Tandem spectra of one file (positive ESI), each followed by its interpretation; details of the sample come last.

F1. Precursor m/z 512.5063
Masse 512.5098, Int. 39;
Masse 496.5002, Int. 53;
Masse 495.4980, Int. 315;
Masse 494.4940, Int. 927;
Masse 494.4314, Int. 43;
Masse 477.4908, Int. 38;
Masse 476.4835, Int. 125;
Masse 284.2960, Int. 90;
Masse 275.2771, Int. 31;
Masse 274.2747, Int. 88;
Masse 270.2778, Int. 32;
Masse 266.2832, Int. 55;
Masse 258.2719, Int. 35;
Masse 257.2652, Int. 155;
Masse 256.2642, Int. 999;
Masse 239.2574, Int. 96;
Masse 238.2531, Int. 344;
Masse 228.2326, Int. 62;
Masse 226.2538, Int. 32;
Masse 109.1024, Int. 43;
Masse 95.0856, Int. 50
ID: C32H66NO3+; most likely C32H65NO3 as [M+H]+. No structure assigned. Class: Sphingolipids. Estimated probability 1.00. RT = 11.0 min

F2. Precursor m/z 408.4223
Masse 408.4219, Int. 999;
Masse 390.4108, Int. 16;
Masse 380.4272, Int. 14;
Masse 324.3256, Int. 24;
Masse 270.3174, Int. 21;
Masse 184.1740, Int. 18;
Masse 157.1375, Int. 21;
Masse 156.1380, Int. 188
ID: C27H54NO+; most likely C27H53NO as [M+H]+. No structure assigned. Estimated probability 0.80. RT = 11.0 min

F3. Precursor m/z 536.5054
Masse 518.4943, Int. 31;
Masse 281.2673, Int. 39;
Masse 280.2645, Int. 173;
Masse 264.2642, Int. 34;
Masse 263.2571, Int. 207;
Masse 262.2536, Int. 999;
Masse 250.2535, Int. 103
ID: Assigned ions: 280.2645 C18H34NO+, 262.2536 C18H32N+, 250.2535 C17H32N+. A weak lead: Cer 34:2;O2, C34H65NO3, [M+H]+. Estimated probability 0.54. RT = 10.9 min

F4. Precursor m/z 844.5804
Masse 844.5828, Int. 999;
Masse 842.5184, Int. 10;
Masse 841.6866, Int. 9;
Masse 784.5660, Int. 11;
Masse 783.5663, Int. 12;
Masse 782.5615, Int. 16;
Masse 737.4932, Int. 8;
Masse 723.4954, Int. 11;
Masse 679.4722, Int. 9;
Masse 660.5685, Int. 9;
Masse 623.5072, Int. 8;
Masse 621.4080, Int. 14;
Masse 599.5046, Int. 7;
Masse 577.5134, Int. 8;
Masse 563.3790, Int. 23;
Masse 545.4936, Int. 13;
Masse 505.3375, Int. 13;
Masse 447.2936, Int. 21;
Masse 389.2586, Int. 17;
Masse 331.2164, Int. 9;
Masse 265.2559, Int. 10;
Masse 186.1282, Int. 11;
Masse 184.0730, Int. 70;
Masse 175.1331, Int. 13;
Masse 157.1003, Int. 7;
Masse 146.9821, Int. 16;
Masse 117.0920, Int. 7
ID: Tentative composition C47H84NNaO8P+. This ion alone may not settle the call. Estimated probability 0.61. RT = 10.6 min

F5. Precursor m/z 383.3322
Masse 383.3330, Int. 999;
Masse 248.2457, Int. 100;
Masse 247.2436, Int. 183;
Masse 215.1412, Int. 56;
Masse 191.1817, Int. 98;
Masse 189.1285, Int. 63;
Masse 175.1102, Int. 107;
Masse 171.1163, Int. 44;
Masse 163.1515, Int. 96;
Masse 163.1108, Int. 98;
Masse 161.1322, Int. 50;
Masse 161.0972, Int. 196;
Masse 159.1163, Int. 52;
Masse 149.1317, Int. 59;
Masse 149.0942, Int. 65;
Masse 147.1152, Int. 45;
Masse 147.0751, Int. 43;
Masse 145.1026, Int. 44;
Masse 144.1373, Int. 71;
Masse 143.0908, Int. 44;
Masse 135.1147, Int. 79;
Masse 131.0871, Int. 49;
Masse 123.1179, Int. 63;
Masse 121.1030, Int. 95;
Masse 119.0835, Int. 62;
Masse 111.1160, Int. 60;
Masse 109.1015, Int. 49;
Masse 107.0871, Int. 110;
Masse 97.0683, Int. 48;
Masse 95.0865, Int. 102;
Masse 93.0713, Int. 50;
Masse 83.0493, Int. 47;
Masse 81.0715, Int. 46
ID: By mass alone: 161.1322 C12H17+, 109.1015 C8H13+, 83.0493 C5H7O+. No confident formula. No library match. RT = 10.6 min

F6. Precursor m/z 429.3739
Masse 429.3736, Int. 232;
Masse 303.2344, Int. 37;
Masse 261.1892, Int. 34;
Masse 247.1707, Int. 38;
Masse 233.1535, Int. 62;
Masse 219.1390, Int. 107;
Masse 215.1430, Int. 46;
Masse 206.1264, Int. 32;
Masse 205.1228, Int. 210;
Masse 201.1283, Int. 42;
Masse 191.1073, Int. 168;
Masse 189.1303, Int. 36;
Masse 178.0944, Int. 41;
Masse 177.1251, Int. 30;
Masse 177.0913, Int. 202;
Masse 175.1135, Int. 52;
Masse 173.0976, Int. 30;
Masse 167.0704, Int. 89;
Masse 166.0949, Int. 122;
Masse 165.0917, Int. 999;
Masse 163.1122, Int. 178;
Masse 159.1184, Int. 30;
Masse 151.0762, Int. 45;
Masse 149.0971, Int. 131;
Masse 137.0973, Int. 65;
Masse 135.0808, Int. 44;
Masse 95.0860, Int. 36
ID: Fragment formulas: 205.1228 C13H17O2+, 191.1073 C12H15O2+, 177.0913 C11H13O2+, 165.0917 C10H13O2+, 163.1122 C11H15O+, 149.0971 C10H13O+. C29H49O2+; most likely C29H48O2 as [M+H]+. No structure assigned. Class: Prenol lipids. Estimated probability 0.72. RT = 10.7 min.
Possible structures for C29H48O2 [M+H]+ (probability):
- C=C(C)CCCC(C)CCCC(C)CCCC1(C)CCc2c(C)c(O)c(C)c(C)c2O1 (0.30)
- C=C(C)C(CCC(C)CCCC(C)C)CCC1(C)CCc2c(C)c(O)c(C)c(C)c2O1 (0.03)
- something else (0.67)

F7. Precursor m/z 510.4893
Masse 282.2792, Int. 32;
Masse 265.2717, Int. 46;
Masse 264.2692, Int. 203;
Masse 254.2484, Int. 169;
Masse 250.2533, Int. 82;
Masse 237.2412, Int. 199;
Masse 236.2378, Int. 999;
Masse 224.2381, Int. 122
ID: Main product ions: 264.2692 C18H34N+, 254.2484 C16H32NO+, 250.2533 C17H32N+, 236.2378 C16H30N+, 224.2381 C15H30N+. Probably Cer 32:1;O2, C32H63NO3, as [M+H]+. Estimated probability 0.84. RT = 10.8 min

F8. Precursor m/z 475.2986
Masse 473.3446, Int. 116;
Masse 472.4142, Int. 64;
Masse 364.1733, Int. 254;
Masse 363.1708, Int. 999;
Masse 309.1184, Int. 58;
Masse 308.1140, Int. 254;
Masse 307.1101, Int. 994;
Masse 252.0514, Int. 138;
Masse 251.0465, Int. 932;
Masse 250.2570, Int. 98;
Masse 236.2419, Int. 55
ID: Tentative composition C28H44O4P+. Class: Organic phosphoric acids and derivatives. A better scan would help confirm this. Estimated probability 0.87. RT = 10.5 min

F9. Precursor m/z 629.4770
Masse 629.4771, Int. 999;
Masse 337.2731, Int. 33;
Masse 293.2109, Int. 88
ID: Tentative composition C37H66NaO6+. RT = 10.7 min

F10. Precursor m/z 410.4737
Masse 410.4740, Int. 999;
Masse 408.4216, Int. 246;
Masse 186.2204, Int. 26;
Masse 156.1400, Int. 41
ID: Tentative composition C28H60N+. A better scan would help confirm this. RT = 11.0 min

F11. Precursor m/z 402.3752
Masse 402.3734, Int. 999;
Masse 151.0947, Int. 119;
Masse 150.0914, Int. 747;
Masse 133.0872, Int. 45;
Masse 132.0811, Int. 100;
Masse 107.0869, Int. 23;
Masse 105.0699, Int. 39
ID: C27H48NO+; most likely C27H47NO as [M+H]+. No structure assigned. Estimated probability 0.78. RT = 10.5 min.
Possible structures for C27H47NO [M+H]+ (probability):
- N-octadecyl-3-phenylpropanamide, CCCCCCCCCCCCCCCCCCNC(=O)CCc1ccccc1 (0.18)
- CCCCCCCCCCCCCCCCCCNC(=O)c1ccc(CC)cc1 (in silico) (0.11)
- something else (0.71)

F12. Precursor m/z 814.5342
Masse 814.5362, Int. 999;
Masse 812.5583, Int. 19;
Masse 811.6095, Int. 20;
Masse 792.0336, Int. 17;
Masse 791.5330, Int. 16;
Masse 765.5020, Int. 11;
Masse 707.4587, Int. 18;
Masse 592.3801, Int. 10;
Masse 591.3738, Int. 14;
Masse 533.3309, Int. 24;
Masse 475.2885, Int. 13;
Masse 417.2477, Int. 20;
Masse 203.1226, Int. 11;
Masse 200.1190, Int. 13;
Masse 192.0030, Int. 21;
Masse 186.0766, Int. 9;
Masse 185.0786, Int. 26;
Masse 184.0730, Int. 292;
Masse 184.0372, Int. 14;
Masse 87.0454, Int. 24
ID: Tentative composition C45H78NNaO8P+. This ion alone may not settle the call. Estimated probability 0.76. RT = 10.6 min

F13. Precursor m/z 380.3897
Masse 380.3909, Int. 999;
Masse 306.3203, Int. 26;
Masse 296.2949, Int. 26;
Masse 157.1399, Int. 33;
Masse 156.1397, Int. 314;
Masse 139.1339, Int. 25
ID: The ion is C25H50NO+. A better scan would help confirm this. RT = 10.4 min

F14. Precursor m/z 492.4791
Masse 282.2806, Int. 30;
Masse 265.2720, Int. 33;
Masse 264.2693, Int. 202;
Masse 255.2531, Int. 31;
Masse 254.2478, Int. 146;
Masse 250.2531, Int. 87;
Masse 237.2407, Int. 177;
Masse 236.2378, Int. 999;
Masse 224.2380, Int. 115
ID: Main product ions: 264.2693 C18H34N+, 254.2478 C16H32NO+, 236.2378 C16H30N+, 224.2380 C15H30N+. A weak lead: Cer 32:1;O2, C32H63NO3, [M+H-H2O]+. Estimated probability 0.66. RT = 10.8 min

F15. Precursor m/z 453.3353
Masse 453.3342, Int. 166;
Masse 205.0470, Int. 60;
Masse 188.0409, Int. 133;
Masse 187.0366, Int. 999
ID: Tentative composition C28H46NaO3+. Estimated probability 0.58. RT = 10.7 min.
Possible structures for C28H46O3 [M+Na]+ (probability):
- Cc1c(O)cc2c(c1C=O)OC(C)(CCCC(C)CCCC(C)CCCC(C)C)CC2 (0.11)
- Cc1cc(O)c(C=O)c2c1OC(C)(CCCC(C)CCCC(C)CCCC(C)C)CC2 (0.10)
- CC(=O)c1c(O)ccc2c1OC(C)(CCCC(C)CCCC(C)CCCC(C)C)CC2 (0.06)
- CC(=O)c1cc2c(cc1O)OC(C)(CCCC(C)CCCC(C)CCCC(C)C)CC2 (0.04)
- something else (0.69)

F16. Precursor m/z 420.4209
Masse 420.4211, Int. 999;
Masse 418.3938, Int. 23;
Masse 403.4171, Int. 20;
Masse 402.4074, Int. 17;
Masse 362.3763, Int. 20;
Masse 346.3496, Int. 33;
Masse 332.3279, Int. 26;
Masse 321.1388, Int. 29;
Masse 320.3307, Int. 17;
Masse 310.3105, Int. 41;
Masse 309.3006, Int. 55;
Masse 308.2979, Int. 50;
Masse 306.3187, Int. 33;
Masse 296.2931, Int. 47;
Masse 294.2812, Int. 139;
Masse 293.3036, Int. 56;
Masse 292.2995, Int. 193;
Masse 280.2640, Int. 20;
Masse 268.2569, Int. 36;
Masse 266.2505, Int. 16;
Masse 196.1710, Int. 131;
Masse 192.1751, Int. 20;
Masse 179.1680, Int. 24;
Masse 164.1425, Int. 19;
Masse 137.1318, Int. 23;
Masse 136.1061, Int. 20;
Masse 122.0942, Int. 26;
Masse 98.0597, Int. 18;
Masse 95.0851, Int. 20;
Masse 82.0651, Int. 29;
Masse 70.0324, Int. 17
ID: Tentative composition C28H54NO+. Estimated probability 0.56. RT = 10.8 min.
Possible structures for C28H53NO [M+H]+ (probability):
- N-decyloctadeca-9,12-dienamide, CCCCCC=CCC=CCCCCCCCC(=O)NCCCCCCCCCC (0.10)
- something else (0.90)

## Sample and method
Source given for the study: food metagenome
Instrument: maXis
Preparation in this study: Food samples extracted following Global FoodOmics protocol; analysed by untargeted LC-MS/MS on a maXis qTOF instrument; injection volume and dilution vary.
Method: dilution 5x
Material: beef 10
Dataset: GFOP - subsets - Qemistree
